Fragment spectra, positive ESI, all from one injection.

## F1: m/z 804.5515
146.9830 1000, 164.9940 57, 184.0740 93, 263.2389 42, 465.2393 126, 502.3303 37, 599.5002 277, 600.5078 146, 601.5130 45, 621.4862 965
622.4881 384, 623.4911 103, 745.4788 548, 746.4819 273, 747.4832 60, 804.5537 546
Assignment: Tentatively the lipid PC 36:4 (C44H80NO8P, [M+Na]+). (p = 0.60). tR 7.6 min.
Peaks:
146.9830 C2H5NaO4P+
164.9940 C2H7NaO5P+
263.2389 C18H31O+
600.5078 C33H72NNaO4P+
745.4788 C41H71NaO8P+ loss of C3H9N
804.5537 C44H80NNaO8P+ precursor

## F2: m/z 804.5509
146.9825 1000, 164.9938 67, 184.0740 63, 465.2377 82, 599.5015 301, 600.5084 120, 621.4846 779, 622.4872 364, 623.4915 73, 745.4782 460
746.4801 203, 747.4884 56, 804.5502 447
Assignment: Tentatively the lipid PC 36:4 (C44H80NO8P, [M+Na]+). (p = 0.60). tR 7.6 min.
Peaks:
146.9825 C2H5NaO4P+
164.9938 C2H7NaO5P+
465.2377 C23H39NaO6P+
600.5084 C33H72NNaO4P+
745.4782 C41H71NaO8P+ loss of C3H9N
804.5502 C44H80NNaO8P+ precursor

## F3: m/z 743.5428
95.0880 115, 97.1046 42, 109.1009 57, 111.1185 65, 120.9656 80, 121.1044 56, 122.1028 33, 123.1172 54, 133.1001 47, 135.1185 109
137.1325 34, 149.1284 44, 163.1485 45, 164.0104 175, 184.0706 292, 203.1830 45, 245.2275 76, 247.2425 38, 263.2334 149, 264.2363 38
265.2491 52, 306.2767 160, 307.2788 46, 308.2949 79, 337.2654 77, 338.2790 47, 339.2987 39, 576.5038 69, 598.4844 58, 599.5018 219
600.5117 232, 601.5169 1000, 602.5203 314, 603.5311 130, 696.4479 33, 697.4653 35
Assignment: Tentative composition C41H77NO8P+. What was isolated is the M+1 isotope of that ion. (p = 0.56). tR 7.7 min.

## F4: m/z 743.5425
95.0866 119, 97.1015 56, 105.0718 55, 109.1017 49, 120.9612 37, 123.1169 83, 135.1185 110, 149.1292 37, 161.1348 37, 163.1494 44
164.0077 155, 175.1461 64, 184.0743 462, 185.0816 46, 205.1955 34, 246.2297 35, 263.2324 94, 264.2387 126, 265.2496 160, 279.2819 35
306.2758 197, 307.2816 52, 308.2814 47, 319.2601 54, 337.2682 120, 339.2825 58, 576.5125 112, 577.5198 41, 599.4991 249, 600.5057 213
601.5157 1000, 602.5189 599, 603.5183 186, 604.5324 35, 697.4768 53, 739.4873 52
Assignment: By mass alone: 123.1169 C9H15+, 97.1015 C7H13+, 95.0866 C7H11+. tR 7.7 min.

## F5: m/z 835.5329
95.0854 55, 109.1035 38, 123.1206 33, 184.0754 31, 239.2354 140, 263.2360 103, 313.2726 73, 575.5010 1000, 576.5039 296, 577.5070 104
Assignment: Tentatively the lipid PI 34:2 (C43H79O13P, [M+H]+). (p = 0.63). tR 7.7 min.
Peaks:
95.0854 C7H11+

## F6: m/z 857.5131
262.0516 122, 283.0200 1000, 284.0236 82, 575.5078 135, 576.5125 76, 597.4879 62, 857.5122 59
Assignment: Probably PI 34:2, C43H79O13P, as [M+Na]+. (p = 0.72). tR 7.8 min.
Peaks:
283.0200 C6H13NaO9P+
575.5078 C37H67O4+
857.5122 C43H79NaO13P+ precursor

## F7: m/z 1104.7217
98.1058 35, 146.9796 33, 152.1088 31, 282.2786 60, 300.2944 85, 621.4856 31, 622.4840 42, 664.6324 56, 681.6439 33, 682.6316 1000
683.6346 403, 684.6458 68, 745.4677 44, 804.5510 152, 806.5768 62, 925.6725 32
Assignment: Tentatively MIPC-D (C24), CCCCCCCCCCCCCCCCCCCCCC(O)C(O)C(=O)NC(COP(=O)(O)OC1C(O)C(O)C(O)C(O)C1OC1OC(CO)C(O)C(O)C1O)C(O)C(O)CCCCCCCCCCCCCC or a related isomer (C54H106NO19P, [M+H]+). (p = 0.52). tR 7.9 min.
Chance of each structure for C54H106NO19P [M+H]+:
0.16 MIPC-D (C24), CCCCCCCCCCCCCCCCCCCCCC(O)C(O)C(=O)NC(COP(=O)(O)OC1C(O)C(O)C(O)C(O)C1OC1OC(CO)C(O)C(O)C1O)C(O)C(O)CCCCCCCCCCCCCC
0.84 not listed
Peaks:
282.2786 C18H36NO+
622.4840 C33H69NO7P+
682.6316 C42H85NO3P+
684.6458 C42H87NO3P+
804.5510 C42H78NO13+
806.5768 C39H85NO13P+

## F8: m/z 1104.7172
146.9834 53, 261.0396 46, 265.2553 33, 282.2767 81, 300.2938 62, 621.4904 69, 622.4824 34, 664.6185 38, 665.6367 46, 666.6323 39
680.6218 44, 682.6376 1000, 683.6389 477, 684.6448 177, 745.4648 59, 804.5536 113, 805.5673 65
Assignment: Tentatively MIPC-D (C24), CCCCCCCCCCCCCCCCCCCCCC(O)C(O)C(=O)NC(COP(=O)(O)OC1C(O)C(O)C(O)C(O)C1OC1OC(CO)C(O)C(O)C1O)C(O)C(O)CCCCCCCCCCCCCC or a related isomer (C54H106NO19P, [M+H]+). (p = 0.52). tR 8.0 min.
Chance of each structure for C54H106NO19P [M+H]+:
0.16 MIPC-D (C24), CCCCCCCCCCCCCCCCCCCCCC(O)C(O)C(=O)NC(COP(=O)(O)OC1C(O)C(O)C(O)C(O)C1OC1OC(CO)C(O)C(O)C1O)C(O)C(O)CCCCCCCCCCCCCC
0.84 not listed
Peaks:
621.4904 C34H70O7P+
680.6218 C42H82NO5+
682.6376 C42H84NO5+
745.4648 C35H69O16+

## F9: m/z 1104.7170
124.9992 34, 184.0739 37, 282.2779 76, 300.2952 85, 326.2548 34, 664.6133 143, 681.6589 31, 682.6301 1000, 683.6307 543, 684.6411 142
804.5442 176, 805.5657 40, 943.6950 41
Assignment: Tentative composition C54H107NO19P+. Another ion of the same compound would help confirm this. (p = 0.74). tR 8.0 min.
Peaks:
682.6301 C42H85NO3P+
684.6411 C42H87NO3P+
804.5442 C42H78NO13+
943.6950 C49H99O16+

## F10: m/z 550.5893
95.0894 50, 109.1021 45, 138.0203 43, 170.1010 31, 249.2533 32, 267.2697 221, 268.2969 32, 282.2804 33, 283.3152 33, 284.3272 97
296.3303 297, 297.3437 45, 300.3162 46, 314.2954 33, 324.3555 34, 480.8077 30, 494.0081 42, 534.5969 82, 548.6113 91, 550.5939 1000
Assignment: Tentative composition C37H76NO+. A better scan would help confirm this. tR 8.0 min.

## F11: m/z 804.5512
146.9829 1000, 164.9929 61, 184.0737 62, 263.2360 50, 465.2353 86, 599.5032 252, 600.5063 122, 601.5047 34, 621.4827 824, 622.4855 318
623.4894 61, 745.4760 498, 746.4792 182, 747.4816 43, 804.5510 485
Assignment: Tentatively the lipid PC 36:4 (C44H80NO8P, [M+Na]+). (p = 0.59). tR 8.1 min.
Peaks:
146.9829 C2H5NaO4P+
164.9929 C2H7NaO5P+
263.2360 C16H32NaO+
745.4760 C41H71NaO8P+ loss of C3H9N
804.5510 C44H80NNaO8P+ precursor

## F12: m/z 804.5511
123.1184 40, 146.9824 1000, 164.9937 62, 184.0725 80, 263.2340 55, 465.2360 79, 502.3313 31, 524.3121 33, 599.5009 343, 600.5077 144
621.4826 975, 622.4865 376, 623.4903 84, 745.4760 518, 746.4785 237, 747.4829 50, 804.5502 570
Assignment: Tentatively the lipid PC 36:4 (C44H80NO8P, [M+Na]+). (p = 0.60). tR 8.1 min.
Peaks:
123.1184 C9H15+
146.9824 C2H5NaO4P+
164.9937 C2H7NaO5P+
263.2340 C16H32NaO+
600.5077 C33H72NNaO4P+
745.4760 C41H71NaO8P+ loss of C3H9N
804.5502 C44H80NNaO8P+ precursor

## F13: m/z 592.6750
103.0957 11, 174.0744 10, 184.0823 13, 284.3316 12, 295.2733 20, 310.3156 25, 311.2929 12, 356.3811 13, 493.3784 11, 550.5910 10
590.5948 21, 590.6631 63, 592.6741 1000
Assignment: Tentative composition C41H86N+. tR 8.1 min.

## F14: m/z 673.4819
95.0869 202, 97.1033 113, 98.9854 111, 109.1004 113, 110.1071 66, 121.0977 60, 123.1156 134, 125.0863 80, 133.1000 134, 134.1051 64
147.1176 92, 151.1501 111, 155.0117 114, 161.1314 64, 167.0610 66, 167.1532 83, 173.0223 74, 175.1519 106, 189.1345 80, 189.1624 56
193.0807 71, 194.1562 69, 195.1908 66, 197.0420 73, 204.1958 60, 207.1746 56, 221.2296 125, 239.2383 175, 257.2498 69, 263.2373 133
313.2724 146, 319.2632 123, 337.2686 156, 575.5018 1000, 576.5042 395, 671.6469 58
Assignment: Tentatively the lipid PA 34:2 (C37H69O8P, [M+H]+). A better scan would help confirm this. (p = 0.70). tR 8.2 min.
Peaks:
95.0869 C7H11+
98.9854 H4O4P+
147.1176 C11H15+
155.0117 C3H8O5P+
173.0223 C3H10O6P+
207.1746 C14H23O+
239.2383 C16H31O+
257.2498 C16H33O2+
263.2373 C18H31O+
319.2632 C21H35O2+
575.5018 C37H67O4+ loss of H3PO4

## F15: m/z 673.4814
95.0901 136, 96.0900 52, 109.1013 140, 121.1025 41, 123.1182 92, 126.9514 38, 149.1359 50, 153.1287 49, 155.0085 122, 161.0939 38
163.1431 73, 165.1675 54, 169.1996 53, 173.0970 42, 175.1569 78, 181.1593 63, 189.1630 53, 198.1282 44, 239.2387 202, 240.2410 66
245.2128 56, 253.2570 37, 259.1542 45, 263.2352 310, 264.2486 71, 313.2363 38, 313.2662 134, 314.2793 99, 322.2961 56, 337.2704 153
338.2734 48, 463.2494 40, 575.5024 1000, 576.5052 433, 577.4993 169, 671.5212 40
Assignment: Probably PA 34:2, C37H69O8P, as [M+H]+. (p = 0.75). tR 8.3 min.
Peaks:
109.1013 C8H13+
121.1025 C9H13+
123.1182 C9H15+
153.1287 C10H17O+
173.0970 C12H13O+
181.1593 C12H21O+
239.2387 C16H31O+
245.2128 C14H29O3+
259.1542 C13H23O5+
463.2494 C22H40O8P+
575.5024 C37H67O4+ loss of H3PO4

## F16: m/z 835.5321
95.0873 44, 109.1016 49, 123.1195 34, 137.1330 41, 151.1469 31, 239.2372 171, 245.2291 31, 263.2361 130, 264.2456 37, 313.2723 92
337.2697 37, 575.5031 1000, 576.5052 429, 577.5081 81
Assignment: Tentatively the lipid PI 34:2 (C43H79O13P, [M+H]+). (p = 0.62). tR 8.3 min.
Peaks:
109.1016 C8H13+
137.1330 C10H17+
239.2372 C16H31O+
263.2361 C18H31O+
575.5031 C37H67O4+

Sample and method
Acquired on: maXis
Method: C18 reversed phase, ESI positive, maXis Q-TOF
Run type: blank
Dataset: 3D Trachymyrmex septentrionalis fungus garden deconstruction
Tags: Trachymyrmex septentrionalis, Fungus garden
MassIVE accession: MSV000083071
